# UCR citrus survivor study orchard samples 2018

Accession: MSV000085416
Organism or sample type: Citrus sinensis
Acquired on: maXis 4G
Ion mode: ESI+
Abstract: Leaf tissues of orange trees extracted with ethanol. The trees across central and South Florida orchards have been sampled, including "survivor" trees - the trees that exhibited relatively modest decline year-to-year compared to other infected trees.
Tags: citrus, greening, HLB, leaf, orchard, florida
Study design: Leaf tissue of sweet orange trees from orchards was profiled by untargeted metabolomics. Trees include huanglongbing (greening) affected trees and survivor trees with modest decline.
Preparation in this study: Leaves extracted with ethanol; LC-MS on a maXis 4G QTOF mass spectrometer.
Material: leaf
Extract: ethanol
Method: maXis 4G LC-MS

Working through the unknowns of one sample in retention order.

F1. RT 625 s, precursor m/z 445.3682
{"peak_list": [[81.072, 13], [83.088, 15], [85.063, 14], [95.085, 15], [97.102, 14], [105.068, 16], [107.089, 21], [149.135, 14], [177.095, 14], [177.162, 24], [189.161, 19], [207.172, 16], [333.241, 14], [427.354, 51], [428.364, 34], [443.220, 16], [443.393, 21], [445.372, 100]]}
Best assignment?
Fragments with one fitting formula: 95.085 C7H11+.

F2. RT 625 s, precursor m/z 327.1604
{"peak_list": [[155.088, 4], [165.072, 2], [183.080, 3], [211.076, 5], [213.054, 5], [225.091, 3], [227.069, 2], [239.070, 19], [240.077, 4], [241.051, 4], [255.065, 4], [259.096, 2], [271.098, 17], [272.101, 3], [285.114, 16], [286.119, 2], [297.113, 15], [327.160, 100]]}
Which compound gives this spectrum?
Composition C20H23O4+; not identified further. A better scan would help confirm this.

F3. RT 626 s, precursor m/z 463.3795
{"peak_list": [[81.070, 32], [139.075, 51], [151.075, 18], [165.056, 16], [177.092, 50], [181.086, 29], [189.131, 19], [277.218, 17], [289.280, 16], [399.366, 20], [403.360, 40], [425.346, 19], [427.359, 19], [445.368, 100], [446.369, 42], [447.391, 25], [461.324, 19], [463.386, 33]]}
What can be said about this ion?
Ion formula probably C29H51O4+.

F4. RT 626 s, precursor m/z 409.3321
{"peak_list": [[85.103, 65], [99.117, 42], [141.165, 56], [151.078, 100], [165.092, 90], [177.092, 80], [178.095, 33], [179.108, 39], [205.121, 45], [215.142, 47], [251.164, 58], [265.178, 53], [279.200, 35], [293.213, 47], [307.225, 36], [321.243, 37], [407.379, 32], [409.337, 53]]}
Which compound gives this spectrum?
Fragments with one fitting formula: 165.092 C10H13O2+, 99.117 C7H15+.

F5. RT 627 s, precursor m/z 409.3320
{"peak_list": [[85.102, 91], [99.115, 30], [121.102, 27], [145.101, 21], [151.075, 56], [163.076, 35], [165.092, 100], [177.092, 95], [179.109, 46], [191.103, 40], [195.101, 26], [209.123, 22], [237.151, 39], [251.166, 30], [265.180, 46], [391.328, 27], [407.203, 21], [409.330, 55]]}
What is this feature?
Ion formula probably C25H45O4+. A better scan would help confirm this.

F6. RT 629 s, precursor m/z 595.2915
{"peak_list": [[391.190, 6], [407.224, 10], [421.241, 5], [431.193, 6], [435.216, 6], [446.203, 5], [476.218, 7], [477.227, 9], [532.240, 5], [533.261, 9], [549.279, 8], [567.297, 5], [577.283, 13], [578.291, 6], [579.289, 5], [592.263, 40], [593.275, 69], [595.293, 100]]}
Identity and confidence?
Ion formula probably C35H39N4O5+.

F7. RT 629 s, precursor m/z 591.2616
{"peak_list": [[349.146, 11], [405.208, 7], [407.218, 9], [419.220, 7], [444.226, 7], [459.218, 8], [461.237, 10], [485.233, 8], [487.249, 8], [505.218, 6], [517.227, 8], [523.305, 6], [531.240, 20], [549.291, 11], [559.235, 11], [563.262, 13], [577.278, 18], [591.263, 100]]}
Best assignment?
Ion formula probably C35H35N4O5+. A better scan would help confirm this.

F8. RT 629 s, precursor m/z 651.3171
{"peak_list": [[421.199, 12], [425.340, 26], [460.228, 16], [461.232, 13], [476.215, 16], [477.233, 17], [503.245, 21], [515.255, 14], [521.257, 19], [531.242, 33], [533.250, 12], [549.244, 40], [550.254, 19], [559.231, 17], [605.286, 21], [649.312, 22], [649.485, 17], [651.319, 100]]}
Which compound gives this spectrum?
Ion formula probably C38H43N4O6+. A better scan would help confirm this. Confidence 0.73.
Assigned peaks: 651.319 C38H43N4O6+ precursor | 605.286 C37H39N3O5+• | 533.250 C30H35N3O6+• | 531.242 C35H33NO4+• | 477.233 C35H29N2+ | 476.215 C36H28O+• | 460.228 C32H30NO2+
